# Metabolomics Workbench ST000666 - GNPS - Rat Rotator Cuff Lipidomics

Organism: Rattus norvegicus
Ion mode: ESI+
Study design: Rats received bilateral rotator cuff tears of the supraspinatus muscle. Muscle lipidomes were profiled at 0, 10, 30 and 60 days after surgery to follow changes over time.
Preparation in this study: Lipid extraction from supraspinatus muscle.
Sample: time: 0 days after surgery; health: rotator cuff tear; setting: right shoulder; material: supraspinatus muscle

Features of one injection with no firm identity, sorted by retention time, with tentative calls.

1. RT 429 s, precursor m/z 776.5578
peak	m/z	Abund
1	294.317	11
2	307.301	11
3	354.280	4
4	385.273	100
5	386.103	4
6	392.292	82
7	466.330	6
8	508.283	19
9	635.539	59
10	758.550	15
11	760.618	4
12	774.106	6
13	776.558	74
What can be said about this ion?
A weak lead: PE O-40:7, C45H78NO7P, [M+H]+.
Peak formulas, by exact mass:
- 294.317 = C20H40N+
- 307.301 = C21H39O+
- 508.283 = C27H43NO6P+
- 635.539 = C43H71O3+
- 758.550 = C45H77NO6P+ (H2O lost)
- 776.558 = C45H79NO7P+ (precursor)

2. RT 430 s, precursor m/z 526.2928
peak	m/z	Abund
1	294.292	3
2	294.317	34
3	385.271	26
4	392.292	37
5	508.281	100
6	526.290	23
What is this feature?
Neutral losses: H2O to 508.281, C2H8NO4P to 385.271.

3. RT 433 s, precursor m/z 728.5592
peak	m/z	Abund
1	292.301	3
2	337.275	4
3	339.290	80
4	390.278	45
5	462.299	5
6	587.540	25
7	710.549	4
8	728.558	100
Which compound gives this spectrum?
A weak lead: PE O-36:3, C41H78NO7P, [M+H]+.
Peak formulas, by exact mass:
- 337.275 = C21H37O3+
- 339.290 = C21H39O3+
- 462.299 = C23H45NO6P+
- 587.540 = C39H71O3+
- 710.549 = C41H77NO6P+ (H2O lost)
- 728.558 = C41H79NO7P+ (precursor)

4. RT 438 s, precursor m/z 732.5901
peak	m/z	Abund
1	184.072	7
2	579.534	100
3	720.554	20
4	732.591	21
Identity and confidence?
Tentative formulas, best first: C41H83NO7P+ 0.64. The first would be C41H82NO7P as [M+H]+. Under C41H83NO7P+: assigned ions: 579.534 C37H71O4+, 184.072 C5H15NO4P+.

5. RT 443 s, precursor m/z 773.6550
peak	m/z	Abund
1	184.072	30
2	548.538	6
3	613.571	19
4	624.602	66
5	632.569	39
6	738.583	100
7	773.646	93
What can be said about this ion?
Best ion formula, uncertain: C44H90N2O6P+.

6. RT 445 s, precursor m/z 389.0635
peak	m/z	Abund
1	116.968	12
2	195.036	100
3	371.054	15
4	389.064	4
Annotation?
The ion at 195.036 would be the monomer if this is a proton-bound dimer. Neutral losses: H2O to 371.054.

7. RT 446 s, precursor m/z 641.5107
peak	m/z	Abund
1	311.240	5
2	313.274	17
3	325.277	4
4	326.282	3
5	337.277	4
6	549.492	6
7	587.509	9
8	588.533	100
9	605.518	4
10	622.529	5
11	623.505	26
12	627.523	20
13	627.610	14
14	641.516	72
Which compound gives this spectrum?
Best ion formula, uncertain: C41H69O5+. Another ion of the same compound would help confirm this. Some main peaks are unassigned, so the spectrum may be mixed.

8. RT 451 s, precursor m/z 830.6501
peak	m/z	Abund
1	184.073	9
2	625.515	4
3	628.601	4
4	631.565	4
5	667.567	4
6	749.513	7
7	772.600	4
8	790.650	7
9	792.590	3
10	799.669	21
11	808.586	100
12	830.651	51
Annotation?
Best ion formula, uncertain: C48H89NNaO8+. Another ion of the same compound would help confirm this. Some main peaks are unassigned, so the spectrum may be mixed.

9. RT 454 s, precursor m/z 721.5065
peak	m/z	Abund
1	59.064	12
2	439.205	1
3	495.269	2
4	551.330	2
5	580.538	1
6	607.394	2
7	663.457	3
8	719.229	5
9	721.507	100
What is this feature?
Best ion formula, uncertain: C44H70N2O4P+. Another ion of the same compound would help confirm this.

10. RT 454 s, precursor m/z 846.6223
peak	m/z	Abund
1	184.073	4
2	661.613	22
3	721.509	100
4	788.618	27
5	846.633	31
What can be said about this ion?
Best ion formula, uncertain: C48H89KNO8+. Another ion of the same compound would help confirm this. Some main peaks are unassigned, so the spectrum may be mixed.

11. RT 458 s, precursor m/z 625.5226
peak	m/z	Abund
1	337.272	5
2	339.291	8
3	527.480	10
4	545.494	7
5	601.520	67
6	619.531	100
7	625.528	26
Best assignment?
Likely inorganic or metal-containing ion.

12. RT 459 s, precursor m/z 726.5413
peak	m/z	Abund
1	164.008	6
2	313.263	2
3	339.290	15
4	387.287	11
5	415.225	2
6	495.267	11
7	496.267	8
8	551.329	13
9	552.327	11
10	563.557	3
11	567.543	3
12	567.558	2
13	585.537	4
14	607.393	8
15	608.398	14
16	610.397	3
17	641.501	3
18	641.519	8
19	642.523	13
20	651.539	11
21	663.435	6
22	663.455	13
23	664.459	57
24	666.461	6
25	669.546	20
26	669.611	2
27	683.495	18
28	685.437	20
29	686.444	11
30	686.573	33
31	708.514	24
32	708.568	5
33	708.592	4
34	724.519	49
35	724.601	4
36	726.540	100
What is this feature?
Ion formula C39H78NNaO7P+; adduct and structure open. Another ion of the same compound would help confirm this.

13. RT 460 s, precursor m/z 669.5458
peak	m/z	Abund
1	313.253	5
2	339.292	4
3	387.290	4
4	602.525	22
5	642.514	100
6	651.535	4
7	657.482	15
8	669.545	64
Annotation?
Tentative formulas, best first: C38H73N2O7+ 0.21.

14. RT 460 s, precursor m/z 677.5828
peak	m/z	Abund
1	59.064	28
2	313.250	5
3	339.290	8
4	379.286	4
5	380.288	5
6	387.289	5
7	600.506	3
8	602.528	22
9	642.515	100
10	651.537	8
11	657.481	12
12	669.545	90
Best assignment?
Likely inorganic or metal-containing ion.

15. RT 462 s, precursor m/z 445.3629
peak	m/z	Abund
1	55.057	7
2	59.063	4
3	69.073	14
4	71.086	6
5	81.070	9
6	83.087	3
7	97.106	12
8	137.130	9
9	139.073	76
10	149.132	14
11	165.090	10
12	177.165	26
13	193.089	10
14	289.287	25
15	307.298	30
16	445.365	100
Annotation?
Small ions: 149.132 C11H17+, 81.070 C6H9+, 71.086 C5H11+.

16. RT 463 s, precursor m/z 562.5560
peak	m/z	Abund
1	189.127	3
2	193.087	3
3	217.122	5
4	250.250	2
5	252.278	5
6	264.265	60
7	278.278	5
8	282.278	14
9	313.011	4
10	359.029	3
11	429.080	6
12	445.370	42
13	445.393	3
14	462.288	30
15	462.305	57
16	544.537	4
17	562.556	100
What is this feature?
Best ion formula, uncertain: C37H72NO2+. Some main peaks are unassigned, so the spectrum may be mixed.
